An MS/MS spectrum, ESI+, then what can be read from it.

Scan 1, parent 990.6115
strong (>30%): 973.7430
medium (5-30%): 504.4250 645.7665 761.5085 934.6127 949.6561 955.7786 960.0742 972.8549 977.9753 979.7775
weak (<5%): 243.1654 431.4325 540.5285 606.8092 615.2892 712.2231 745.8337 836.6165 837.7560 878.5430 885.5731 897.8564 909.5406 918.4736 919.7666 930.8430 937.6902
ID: Ion formula probably C58H90NO8P2+. This ion alone may not settle the call. Some main peaks are unassigned, so the spectrum may be mixed. Eluted at 3.0 min.

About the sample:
Organism: Homo sapiens
Instrument: LTQ Orbitrap Velos
Material: Calu-3 2B4 cells
Method: lipidomics, positive mode
Treatment: MERS-CoV delta35 mutant infection
Time: 18 hours
Title: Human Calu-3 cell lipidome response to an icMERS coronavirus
